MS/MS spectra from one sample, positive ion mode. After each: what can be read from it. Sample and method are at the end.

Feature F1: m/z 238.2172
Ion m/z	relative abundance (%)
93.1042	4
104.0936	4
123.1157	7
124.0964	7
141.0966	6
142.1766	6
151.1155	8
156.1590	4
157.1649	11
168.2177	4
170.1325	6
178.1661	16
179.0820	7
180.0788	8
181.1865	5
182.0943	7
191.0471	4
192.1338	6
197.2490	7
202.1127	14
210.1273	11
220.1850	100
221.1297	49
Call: Tentative composition C15H28NO+. This scan alone may not settle the call. Much of the strong signal is not assigned to this ion. It comes off at 4.2 min.

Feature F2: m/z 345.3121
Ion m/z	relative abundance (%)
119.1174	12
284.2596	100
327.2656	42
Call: Tentative composition C19H41N2O3+. This scan alone may not settle the call. It comes off at 4.3 min.
Peak formulas, by exact mass: 284.2596: C17H34NO2+ loss of C2H7NO | 119.1174: C5H15N2O+

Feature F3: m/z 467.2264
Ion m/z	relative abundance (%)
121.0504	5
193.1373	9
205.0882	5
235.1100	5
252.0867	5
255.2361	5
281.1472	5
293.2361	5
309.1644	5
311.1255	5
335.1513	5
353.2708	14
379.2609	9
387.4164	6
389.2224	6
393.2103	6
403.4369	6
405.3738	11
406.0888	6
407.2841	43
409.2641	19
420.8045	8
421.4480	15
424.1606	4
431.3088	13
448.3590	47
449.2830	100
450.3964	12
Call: Tentative composition C22H36NaO9+. Another ion of the same compound would help confirm this. Much of the strong signal is not assigned to this ion. It comes off at 3.7 min.

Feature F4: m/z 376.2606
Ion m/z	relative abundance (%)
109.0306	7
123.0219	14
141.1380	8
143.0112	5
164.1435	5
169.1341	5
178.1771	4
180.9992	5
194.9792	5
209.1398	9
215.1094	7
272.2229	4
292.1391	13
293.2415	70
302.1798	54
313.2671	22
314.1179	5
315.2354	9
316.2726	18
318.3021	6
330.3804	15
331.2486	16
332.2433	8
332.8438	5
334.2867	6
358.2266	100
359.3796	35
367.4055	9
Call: By mass alone: 169.1341 C9H17N2O+, 164.1435 C11H18N+. Formula: undetermined. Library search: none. It comes off at 4.0 min.

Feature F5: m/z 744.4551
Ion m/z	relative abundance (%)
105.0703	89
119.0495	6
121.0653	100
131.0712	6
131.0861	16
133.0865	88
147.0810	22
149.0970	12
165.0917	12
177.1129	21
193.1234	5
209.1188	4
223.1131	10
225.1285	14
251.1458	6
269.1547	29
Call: C38H66NO13+; most likely C38H62O13 as [M+NH4]+. No structure assigned. It comes off at 3.9 min.
Peak formulas, by exact mass: 269.1547: C18H21O2+ | 225.1285: C16H17O+ | 223.1131: C16H15O+ | 209.1188: C12H17O3+ | 193.1234: C12H17O2+ | 177.1129: C8H17O4+ | 165.0917: C10H13O2+ | 149.0970: C10H13O+ | 147.0810: C10H11O+ | 133.0865: C6H13O3+ | 131.0861: C10H11+ | 131.0712: C6H11O3+ | 121.0653: C8H9O+ | 119.0495: C8H7O+ | 105.0703: C8H9+
Chance of each structure for C38H62O13 [M+NH4]+: OCCOCCOCCOCCOCCOCCOCCOCCOCCOCCOCCOCCOc1ccc(CCc2ccccc2)cc1 (in silico), p=9% | CC(c1ccccc1)c1ccc(OCCOCCOCCOCCOCCOCCOCCOCCOCCOCCOCCOCCO)cc1 (in silico), p=4% | OCCOCCOCCOCCOCCOCCOCCOCCOCCOCCOCCOCCOc1ccccc1CCc1ccccc1 (in silico), p=3% | other, p=84%

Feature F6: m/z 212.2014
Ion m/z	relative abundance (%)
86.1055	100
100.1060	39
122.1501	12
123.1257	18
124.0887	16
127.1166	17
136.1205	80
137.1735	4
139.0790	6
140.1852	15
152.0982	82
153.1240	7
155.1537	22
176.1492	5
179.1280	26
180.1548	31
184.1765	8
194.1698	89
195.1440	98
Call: Tentative composition C13H26NO+. Much of the strong signal is not assigned to this ion. It comes off at 4.2 min.

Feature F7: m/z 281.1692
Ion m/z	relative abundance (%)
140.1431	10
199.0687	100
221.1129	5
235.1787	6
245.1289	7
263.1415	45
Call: Tentative composition C15H25N2OS+. This scan alone may not settle the call. Much of the strong signal is not assigned to this ion. It comes off at 4.1 min.

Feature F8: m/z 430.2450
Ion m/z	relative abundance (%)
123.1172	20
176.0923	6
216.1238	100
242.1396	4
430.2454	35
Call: Tentatively COC(=O)CCC(=O)OCCN1C(C)(C)CC(OC(=O)CCC(=O)OC)CC1(C)C (C21H35NO8, [M+H]+). It comes off at 4.0 min.
Peak formulas, by exact mass: 430.2454: C21H36NO8+ (precursor) | 242.1396: C12H20NO4+ | 216.1238: C10H18NO4+ | 176.0923: C7H14NO4+ | 123.1172: C9H15+
Chance of each structure for C21H35NO8 [M+H]+: COC(=O)CCC(=O)OCCN1C(C)(C)CC(OC(=O)CCC(=O)OC)CC1(C)C, p=69% | CC1(C)CC(OC(=O)CCCC(=O)O)CC(C)(C)N1CCOC(=O)CCCC(=O)O (in silico), p=3% | other, p=28%

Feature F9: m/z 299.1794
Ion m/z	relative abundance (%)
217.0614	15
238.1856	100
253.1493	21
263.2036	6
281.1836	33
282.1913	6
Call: Tentative composition C15H27N2O2S+. Another ion of the same compound would help confirm this. Much of the strong signal is not assigned to this ion. It comes off at 4.1 min.

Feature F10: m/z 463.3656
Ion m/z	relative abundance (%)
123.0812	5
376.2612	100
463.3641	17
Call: By mass alone: 123.0812 C8H11O+. Formula candidates: C26H47N4O3+ (score 0.19, explains 51%). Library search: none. It comes off at 3.8 min.

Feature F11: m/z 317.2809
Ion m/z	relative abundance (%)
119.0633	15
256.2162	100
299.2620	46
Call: C17H37N2O3+; most likely C17H36N2O3 as [M+H]+. No structure assigned. This scan alone may not settle the call. It comes off at 3.4 min.
Chance of each structure for C17H36N2O3 [M+H]+: O=C(CCCCCCCCCCCO)NCCCNCCO (in silico), p=6% | CCCCCCCCCC(O)CC(=O)NCCCNCCO (in silico), p=6% | other, p=88%

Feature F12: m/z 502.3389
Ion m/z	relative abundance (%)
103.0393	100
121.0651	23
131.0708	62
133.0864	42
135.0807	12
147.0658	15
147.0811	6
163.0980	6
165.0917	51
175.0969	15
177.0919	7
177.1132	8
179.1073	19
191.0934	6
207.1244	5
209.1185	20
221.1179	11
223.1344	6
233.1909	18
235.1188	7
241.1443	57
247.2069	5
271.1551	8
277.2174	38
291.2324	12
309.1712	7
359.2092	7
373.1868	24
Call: Tentatively CC(C)(C)CC(C)(C)c1ccc(OCCOCCOCCOCCOCCOCC(=O)O)cc1 (C26H44O8, [M+NH4]+). It comes off at 4.2 min.
Peak formulas, by exact mass: 373.1868: C18H29O8+ | 359.2092: C18H31O7+ | 291.2324: C19H31O2+ | 277.2174: C18H29O2+ | 271.1551: C14H23O5+ | 247.2069: C17H27O+ | 241.1443: C13H21O4+ | 235.1188: C10H19O6+ | 233.1909: C16H25O+ | 223.1344: C13H19O3+ | 221.1179: C13H17O3+ | 209.1185: C12H17O3+ | 207.1244: C9H19O5+ | 179.1073: C11H15O2+ | 177.1132: C8H17O4+ | 177.0919: C11H13O2+ | 175.0969: C8H15O4+ | 165.0917: C10H13O2+ | 163.0980: C7H15O4+ | 147.0811: C10H11O+ | 147.0658: C6H11O4+ | 135.0807: C9H11O+ | 133.0864: C6H13O3+ | 131.0708: C6H11O3+ | 121.0651: C8H9O+ | 103.0393: C4H7O3+
Chance of each structure for C26H44O8 [M+NH4]+: CC(C)(C)CC(C)(C)c1ccc(OCCOCCOCCOCCOCCOCC(=O)O)cc1, p=56% | CCCCCCCCc1ccc(OCCOCCOCCOCCOCCOCC(=O)O)cc1, p=12% | CCCCCC(C)(C)c1ccc(OCCOCCOCCOCCOCCOCC(=O)O)cc1, p=3% | other, p=29%

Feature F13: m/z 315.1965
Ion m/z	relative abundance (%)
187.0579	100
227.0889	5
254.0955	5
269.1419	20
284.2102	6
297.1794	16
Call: The ion is C20H27O3+. This scan alone may not settle the call. Much of the strong signal is not assigned to this ion. It comes off at 4.1 min.

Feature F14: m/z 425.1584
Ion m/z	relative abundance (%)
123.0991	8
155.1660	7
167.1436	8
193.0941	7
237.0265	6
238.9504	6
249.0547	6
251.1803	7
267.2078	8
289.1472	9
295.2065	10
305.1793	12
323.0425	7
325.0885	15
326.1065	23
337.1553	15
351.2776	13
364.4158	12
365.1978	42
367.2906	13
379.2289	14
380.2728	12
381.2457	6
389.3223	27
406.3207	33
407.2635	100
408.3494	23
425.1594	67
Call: By mass alone: 167.1436 C11H19O+. Formula: undetermined. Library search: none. It comes off at 3.5 min.

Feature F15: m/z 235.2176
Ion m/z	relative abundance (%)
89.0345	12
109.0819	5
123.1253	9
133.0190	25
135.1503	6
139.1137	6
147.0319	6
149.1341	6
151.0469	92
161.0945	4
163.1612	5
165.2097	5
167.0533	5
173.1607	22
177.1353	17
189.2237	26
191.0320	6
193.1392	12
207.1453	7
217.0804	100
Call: Tentative composition C15H27N2+. This scan alone may not settle the call. Much of the strong signal is not assigned to this ion. It comes off at 3.9 min.

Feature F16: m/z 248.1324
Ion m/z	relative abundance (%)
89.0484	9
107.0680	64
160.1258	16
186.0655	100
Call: Tentative composition C11H22NO3S+. This scan alone may not settle the call. Much of the strong signal is not assigned to this ion. It comes off at 3.4 min.

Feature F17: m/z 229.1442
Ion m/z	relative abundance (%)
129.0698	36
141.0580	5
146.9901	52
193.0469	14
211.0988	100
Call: The ion is C12H21O4+. This scan alone may not settle the call. Much of the strong signal is not assigned to this ion. It comes off at 3.7 min.

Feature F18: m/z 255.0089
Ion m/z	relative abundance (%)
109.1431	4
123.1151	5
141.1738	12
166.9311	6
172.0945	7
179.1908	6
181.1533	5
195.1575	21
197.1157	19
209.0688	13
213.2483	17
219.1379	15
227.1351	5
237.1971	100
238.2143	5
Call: Tentative composition C10H11N2S3+. This scan alone may not settle the call. Much of the strong signal is not assigned to this ion. It comes off at 3.6 min.

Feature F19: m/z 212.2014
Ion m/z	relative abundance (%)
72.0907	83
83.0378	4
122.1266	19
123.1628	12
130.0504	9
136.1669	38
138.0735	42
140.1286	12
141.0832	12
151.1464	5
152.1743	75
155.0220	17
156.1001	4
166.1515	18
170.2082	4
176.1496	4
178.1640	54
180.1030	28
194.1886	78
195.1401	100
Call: Tentative composition C13H26NO+. Much of the strong signal is not assigned to this ion. It comes off at 3.8 min.

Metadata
Organism or sample type: Homo sapiens
MS platform: LTQ Orbitrap Velos
Material: cells
Time: 24 h
Strain: HEK293T-ACE2
Treatment: mock infection
Dataset: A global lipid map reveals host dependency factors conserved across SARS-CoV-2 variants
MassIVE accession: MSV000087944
